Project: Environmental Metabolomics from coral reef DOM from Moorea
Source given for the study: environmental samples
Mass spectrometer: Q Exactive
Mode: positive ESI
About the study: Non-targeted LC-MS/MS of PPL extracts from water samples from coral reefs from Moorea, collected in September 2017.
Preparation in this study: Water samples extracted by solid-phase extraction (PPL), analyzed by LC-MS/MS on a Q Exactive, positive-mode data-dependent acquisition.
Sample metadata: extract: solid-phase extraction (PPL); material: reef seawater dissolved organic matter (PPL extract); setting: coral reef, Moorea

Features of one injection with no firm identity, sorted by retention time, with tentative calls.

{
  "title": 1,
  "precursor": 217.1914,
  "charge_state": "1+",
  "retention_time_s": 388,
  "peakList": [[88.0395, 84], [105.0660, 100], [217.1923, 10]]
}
Ion C11H25N2O2+, likely [M+H]+ of C11H24N2O2; structure open. Class: Carboxylic acids and derivatives.
Assigned peaks: m/z 88.0395 C3H6NO2+ loss of C8H19N; m/z 105.0660 C3H9N2O2+ loss of C8H16; m/z 217.1923 precursor

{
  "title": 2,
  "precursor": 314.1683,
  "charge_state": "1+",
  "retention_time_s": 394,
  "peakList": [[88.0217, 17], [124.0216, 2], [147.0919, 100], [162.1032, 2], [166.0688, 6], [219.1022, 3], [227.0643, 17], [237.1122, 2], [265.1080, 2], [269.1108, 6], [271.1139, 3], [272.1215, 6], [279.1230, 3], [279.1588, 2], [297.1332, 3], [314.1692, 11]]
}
Tentative formulas, best first: C18H24N3S+ (score 0.19, explains 65%). By mass alone: 147.0919 C9H11N2+.

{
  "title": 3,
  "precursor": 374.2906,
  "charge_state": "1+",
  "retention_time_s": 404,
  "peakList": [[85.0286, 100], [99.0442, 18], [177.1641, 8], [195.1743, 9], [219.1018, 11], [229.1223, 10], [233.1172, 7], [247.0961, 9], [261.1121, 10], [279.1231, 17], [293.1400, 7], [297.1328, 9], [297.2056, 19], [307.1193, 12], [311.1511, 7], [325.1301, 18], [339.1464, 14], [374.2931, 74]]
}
Tentative formulas, best first: C20H40NO5+ (score 0.20, explains 38%). By mass alone: 99.0442 C5H7O2+, 85.0286 C4H5O2+.

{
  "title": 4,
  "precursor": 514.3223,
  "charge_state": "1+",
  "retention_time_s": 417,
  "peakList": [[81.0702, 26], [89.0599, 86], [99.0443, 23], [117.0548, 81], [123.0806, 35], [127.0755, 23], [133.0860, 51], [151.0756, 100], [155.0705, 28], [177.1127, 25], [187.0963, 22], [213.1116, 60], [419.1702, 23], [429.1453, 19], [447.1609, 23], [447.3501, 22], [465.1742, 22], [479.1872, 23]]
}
Tentative formulas, best first: C23H48NO11+ (score 0.28, explains 65%). By mass alone: 155.0705 C8H11O3+, 151.0756 C9H11O2+, 133.0860 C6H13O3+, 127.0755 C7H11O2+, 123.0806 C8H11O+, 117.0548 C5H9O3+, 99.0443 C5H7O2+, 89.0599 C4H9O2+, 81.0702 C6H9+.

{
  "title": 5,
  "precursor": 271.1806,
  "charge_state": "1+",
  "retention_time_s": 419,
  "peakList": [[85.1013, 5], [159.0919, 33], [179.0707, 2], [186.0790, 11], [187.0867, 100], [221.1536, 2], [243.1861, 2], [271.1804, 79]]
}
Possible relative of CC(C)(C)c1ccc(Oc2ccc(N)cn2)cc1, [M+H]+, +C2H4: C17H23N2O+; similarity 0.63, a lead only. Tentative formulas, best first: C17H23N2O+ (score 0.68, explains 78%). The first would be C17H22N2O as [M+H]+. Assuming C17H23N2O+: assigned ions: 187.0867 C11H11N2O+, 159.0919 C10H11N2+, 85.1013 C6H13+.

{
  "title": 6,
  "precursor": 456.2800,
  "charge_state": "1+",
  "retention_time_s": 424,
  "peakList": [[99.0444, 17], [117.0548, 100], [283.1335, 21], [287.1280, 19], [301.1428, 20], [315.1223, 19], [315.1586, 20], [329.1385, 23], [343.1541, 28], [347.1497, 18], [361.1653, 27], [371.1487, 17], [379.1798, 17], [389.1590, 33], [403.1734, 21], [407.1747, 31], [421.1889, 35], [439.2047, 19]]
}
Composition C20H42NO10+; not identified further. This scan alone may not settle the call. Some main peaks are unassigned, so the spectrum may be mixed.

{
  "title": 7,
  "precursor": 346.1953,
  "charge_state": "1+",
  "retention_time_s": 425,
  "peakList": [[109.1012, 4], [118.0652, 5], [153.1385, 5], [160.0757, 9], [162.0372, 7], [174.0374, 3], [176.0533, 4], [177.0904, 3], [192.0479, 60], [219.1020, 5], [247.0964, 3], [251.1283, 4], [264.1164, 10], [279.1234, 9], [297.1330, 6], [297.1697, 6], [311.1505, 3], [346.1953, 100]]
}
Tentative formulas, best first: C19H28N3OS+ (score 0.19, explains 58%). By mass alone: 153.1385 C9H17N2+, 118.0652 C8H8N+, 109.1012 C8H13+.

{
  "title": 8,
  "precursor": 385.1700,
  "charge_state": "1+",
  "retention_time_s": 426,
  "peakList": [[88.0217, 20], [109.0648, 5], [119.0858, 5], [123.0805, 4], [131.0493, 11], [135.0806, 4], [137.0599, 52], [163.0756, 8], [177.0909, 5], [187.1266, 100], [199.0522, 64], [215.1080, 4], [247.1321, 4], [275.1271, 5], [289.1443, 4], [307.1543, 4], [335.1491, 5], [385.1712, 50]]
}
By mass alone: 137.0599 C8H9O2+, 109.0648 C7H9O+.

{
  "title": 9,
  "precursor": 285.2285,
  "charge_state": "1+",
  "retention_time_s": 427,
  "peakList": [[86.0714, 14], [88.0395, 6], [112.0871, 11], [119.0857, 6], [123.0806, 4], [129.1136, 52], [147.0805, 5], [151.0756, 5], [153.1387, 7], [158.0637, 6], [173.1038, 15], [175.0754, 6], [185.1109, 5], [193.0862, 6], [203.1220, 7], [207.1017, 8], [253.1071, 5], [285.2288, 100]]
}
Tentative formulas, best first: C14H29N4O2+ (score 0.17, explains 58%). By mass alone: 173.1038 C6H13N4O2+, 153.1387 C9H17N2+, 129.1136 C5H13N4+, 119.0857 C9H11+, 112.0871 C5H10N3+, 88.0395 C3H6NO2+, 86.0714 C3H8N3+.

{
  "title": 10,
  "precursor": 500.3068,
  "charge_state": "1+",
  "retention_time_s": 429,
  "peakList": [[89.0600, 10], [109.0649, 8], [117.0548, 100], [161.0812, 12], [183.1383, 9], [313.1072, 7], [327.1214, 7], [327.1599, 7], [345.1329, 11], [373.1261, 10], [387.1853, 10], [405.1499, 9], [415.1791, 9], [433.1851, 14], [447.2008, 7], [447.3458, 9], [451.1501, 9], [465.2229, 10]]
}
Ion formula probably C22H46NO11+.
Assigned peaks: m/z 89.0600 C4H9O2+; m/z 109.0649 C7H9O+; m/z 117.0548 C5H9O3+; m/z 161.0812 C7H13O4+; m/z 183.1383 C11H19O2+; m/z 387.1853 C15H31O11+ loss of C7H15N

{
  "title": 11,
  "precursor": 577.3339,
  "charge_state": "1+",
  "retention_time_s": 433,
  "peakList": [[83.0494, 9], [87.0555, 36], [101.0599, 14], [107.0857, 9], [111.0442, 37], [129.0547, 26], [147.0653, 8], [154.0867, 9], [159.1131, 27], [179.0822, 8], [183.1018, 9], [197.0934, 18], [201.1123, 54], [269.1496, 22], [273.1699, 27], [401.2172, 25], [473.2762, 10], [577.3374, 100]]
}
Tentative formulas, best first: C27H49N2O11+ (score 0.43, explains 95%). By mass alone: 159.1131 C7H15N2O2+, 154.0867 C8H12NO2+, 147.0653 C6H11O4+, 129.0547 C6H9O3+, 111.0442 C6H7O2+, 107.0857 C8H11+, 101.0599 C5H9O2+, 87.0555 C3H7N2O+, 83.0494 C5H7O+.

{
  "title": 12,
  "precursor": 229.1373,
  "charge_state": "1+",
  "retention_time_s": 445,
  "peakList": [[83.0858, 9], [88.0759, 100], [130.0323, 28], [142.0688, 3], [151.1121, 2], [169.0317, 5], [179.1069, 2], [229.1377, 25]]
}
Likely N-cyclohexylmorpholine-4-carbothioamide, S=C(NC1CCCCC1)N1CCOCC1 (C11H20N2OS, [M+H]+).
Assigned peaks: m/z 83.0858 C6H11+ (piece *C1CCCCC1); m/z 88.0759 C4H10NO+ (piece *N1CCOCC1); m/z 130.0323 C5H8NOS+ (piece *C(=S)N1CCOCC1); m/z 229.1377 precursor
Structure candidates for C11H20N2OS [M+H]+, most likely first: 74% N-cyclohexylmorpholine-4-carbothioamide, S=C(NC1CCCCC1)N1CCOCC1; 26% none of these

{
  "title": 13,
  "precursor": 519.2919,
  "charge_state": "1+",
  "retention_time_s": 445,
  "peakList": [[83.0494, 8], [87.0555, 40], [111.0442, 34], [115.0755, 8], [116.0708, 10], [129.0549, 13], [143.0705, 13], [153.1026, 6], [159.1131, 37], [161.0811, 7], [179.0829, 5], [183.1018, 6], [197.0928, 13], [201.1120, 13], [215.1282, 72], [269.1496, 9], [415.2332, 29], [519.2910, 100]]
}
Ion C24H43N2O10+, likely [M+H]+ of C24H42N2O10; structure open.
Assigned peaks: m/z 83.0494 C5H7O+; m/z 87.0555 C3H7N2O+; m/z 111.0442 C6H7O2+; m/z 115.0755 C6H11O2+; m/z 116.0708 C5H10NO2+; m/z 129.0549 C6H9O3+; m/z 143.0705 C7H11O3+; m/z 153.1026 C8H13N2O+; m/z 159.1131 C7H15N2O2+; m/z 161.0811 C7H13O4+; m/z 183.1018 C10H15O3+; m/z 197.0928 C9H13N2O3+; m/z 201.1120 C10H17O4+; m/z 215.1282 C11H19O4+; m/z 269.1496 C13H21N2O4+; m/z 415.2332 C21H35O8+ loss of C3H8N2O2; m/z 519.2910 precursor

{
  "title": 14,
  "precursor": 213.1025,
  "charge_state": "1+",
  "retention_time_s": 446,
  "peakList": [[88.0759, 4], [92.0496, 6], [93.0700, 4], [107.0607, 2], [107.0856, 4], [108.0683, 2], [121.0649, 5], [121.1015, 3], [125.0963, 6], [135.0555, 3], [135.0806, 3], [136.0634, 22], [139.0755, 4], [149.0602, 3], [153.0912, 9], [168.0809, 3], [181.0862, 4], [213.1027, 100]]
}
Ion C13H13N2O+, likely [M+H]+ of C13H12N2O; structure open.
Assigned peaks: m/z 92.0496 C6H6N+ loss of C7H7NO; m/z 93.0700 C7H9+ loss of C6H4N2O; m/z 107.0607 C6H7N2+ loss of C7H6O; m/z 108.0683 C6H8N2+•; m/z 121.0649 C8H9O+ loss of C5H4N2; m/z 135.0555 C7H7N2O+ loss of C6H6; m/z 135.0806 C9H11O+ loss of C4H2N2; m/z 136.0634 C7H8N2O+•; m/z 168.0809 C12H10N+ loss of CH3NO; m/z 213.1027 precursor

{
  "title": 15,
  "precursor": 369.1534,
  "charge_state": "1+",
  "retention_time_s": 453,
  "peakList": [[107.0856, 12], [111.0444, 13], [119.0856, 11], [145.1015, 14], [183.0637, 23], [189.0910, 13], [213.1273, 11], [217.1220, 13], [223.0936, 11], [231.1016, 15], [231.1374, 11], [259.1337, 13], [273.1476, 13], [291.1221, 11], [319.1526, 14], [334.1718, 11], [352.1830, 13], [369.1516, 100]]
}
Ion C16H26NaO8+, likely [M+Na]+ of C16H26O8; structure open. This scan alone may not settle the call.
Assigned peaks: m/z 107.0856 C8H11+; m/z 111.0444 C6H7O2+; m/z 119.0856 C9H11+; m/z 145.1015 C11H13+; m/z 183.0637 C7H12NaO4+ loss of C9H14O4; m/z 189.0910 C12H13O2+ loss of C4H13NaO6; m/z 213.1273 C15H17O+ loss of CH9NaO7; m/z 217.1220 C14H17O2+ loss of C2H9NaO6; m/z 223.0936 C10H16NaO4+ loss of C6H10O4; m/z 231.1016 C14H15O3+ loss of C2H11NaO5; m/z 231.1374 C15H19O2+ loss of CH7NaO6; m/z 291.1221 C16H19O5+ loss of H7NaO3; m/z 369.1516 precursor

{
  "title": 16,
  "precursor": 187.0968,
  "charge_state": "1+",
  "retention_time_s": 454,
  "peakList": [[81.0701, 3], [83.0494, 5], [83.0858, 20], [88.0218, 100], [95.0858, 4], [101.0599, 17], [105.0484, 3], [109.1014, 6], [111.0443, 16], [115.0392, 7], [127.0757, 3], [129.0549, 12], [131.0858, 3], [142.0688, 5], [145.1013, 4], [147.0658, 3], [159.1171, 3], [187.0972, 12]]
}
Composition C9H15O4+; not identified further. Possibly formed in the source.

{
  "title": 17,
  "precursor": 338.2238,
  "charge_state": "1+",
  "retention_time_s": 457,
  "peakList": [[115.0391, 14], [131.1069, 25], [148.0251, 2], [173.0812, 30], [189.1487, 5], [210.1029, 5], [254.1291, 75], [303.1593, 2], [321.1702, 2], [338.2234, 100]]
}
By mass alone: 131.1069 C7H15O2+, 115.0391 C5H7O3+.

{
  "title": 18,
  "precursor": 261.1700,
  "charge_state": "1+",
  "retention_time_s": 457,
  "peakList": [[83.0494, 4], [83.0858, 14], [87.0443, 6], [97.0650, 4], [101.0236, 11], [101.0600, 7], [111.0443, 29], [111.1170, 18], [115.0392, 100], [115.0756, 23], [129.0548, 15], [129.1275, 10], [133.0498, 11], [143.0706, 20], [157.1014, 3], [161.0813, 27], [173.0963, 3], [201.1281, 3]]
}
Ion C13H25O5+, likely [M+H]+ of C13H24O5; structure open. This scan alone may not settle the call.
Assigned peaks: m/z 83.0858 C6H11+ loss of C7H14O5; m/z 87.0443 C4H7O2+ loss of C9H18O3; m/z 97.0650 C6H9O+ loss of C7H16O4; m/z 101.0236 C4H5O3+ loss of C9H20O2; m/z 101.0600 C5H9O2+ loss of C8H16O3; m/z 111.0443 C6H7O2+ loss of C7H18O3; m/z 111.1170 C8H15+ loss of C5H10O5; m/z 115.0392 C5H7O3+ loss of C8H18O2; m/z 115.0756 C6H11O2+ loss of C7H14O3; m/z 129.0548 C6H9O3+ loss of C7H16O2; m/z 129.1275 C8H17O+ loss of C5H8O4; m/z 133.0498 C5H9O4+ loss of C8H16O; m/z 143.0706 C7H11O3+ loss of C6H14O2; m/z 161.0813 C7H13O4+ loss of C6H12O
Structure candidates for C13H24O5 [M+H]+, most likely first: 30% 6-O-(6-hydroxyhexyl) 1-O-methyl hexanedioate, COC(=O)CCCCC(=O)OCCCCCCO; 5% O=C(O)CCCCCC(=O)OCCCCCCO (in silico); 65% none of these

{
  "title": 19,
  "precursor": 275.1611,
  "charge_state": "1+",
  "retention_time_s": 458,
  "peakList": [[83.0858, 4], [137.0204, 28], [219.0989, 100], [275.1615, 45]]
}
Ion formula probably C15H24NaO3+.
Assigned peaks: m/z 137.0204 C5H6NaO3+ loss of C10H18; m/z 219.0989 C11H16NaO3+ loss of C4H8; m/z 275.1615 precursor

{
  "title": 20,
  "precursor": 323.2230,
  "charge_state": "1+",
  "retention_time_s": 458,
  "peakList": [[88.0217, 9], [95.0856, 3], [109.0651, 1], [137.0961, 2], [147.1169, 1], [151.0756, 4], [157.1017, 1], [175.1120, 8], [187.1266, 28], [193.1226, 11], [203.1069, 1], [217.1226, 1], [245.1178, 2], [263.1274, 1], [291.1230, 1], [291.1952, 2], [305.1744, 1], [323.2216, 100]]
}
Composition C19H31O4+; not identified further. This scan alone may not settle the call.

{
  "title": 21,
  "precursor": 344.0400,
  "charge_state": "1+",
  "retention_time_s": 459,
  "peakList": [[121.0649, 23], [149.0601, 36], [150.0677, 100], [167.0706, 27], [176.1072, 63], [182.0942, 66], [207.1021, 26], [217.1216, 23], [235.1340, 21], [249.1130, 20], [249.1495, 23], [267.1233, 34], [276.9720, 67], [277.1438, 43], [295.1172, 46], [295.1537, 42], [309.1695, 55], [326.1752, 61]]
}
By mass alone: 121.0649 C8H9O+.

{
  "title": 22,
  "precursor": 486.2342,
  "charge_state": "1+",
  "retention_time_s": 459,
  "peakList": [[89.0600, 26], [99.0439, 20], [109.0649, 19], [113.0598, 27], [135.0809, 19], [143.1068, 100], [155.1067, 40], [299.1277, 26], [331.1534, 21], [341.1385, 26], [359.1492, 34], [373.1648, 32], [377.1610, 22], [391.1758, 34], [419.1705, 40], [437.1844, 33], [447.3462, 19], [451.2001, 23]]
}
Ion formula probably C23H36NO10+.
Assigned peaks: m/z 89.0600 C4H9O2+; m/z 99.0439 C5H7O2+; m/z 109.0649 C7H9O+; m/z 113.0598 C6H9O2+; m/z 135.0809 C9H11O+; m/z 143.1068 C8H15O2+; m/z 155.1067 C9H15O2+; m/z 341.1385 C20H21O5+ loss of C3H15NO5; m/z 359.1492 C20H23O6+ loss of C3H13NO4; m/z 373.1648 C21H25O6+ loss of C2H11NO4; m/z 377.1610 C20H25O7+ loss of C3H11NO3; m/z 391.1758 C21H27O7+ loss of C2H9NO3; m/z 419.1705 C22H27O8+ loss of CH9NO2

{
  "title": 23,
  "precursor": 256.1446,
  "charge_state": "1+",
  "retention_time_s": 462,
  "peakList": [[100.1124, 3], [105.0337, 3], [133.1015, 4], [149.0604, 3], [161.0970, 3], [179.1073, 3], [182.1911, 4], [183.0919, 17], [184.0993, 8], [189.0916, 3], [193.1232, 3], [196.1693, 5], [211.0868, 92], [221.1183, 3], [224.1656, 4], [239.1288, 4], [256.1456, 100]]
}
Ion C15H18N3O+, likely [M+H]+ of C15H17N3O; structure open.
Assigned peaks: m/z 133.1015 C10H13+ loss of C5H5N3O; m/z 183.0919 C12H11N2+ loss of C3H7NO; m/z 211.0868 C13H11N2O+ loss of C2H7N; m/z 256.1456 precursor

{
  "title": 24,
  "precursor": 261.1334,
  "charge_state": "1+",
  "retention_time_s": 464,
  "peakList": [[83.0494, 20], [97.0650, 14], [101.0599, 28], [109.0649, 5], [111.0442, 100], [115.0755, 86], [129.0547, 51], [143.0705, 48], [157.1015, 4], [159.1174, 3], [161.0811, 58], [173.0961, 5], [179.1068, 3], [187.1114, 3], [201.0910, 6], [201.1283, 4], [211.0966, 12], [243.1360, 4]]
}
Ion C12H21O6+, likely [M+H]+ of C12H20O6; structure open.
Assigned peaks: m/z 83.0494 C5H7O+ loss of C7H14O5; m/z 97.0650 C6H9O+ loss of C6H12O5; m/z 101.0599 C5H9O2+ loss of C7H12O4; m/z 109.0649 C7H9O+ loss of C5H12O5; m/z 111.0442 C6H7O2+ loss of C6H14O4; m/z 115.0755 C6H11O2+ loss of C6H10O4; m/z 129.0547 C6H9O3+ loss of C6H12O3; m/z 143.0705 C7H11O3+ loss of C5H10O3; m/z 161.0811 C7H13O4+ loss of C5H8O2; m/z 211.0966 C11H15O4+ loss of CH6O2

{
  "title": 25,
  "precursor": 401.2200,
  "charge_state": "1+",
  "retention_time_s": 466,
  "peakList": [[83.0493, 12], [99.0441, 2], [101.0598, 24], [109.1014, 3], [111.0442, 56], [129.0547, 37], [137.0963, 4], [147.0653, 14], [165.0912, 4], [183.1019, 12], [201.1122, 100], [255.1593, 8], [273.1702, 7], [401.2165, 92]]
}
Ion formula probably C21H29N4O4+. Possibly formed in the source.
Assigned peaks: m/z 83.0493 C5H7O+; m/z 101.0598 C5H9O2+; m/z 111.0442 C6H7O2+; m/z 129.0547 C6H9O3+; m/z 137.0963 C9H13O+; m/z 147.0653 C6H11O4+; m/z 165.0912 C10H13O2+; m/z 183.1019 C10H15O3+; m/z 201.1122 C10H17O4+; m/z 255.1593 C14H23O4+ loss of C7H6N4; m/z 401.2165 precursor
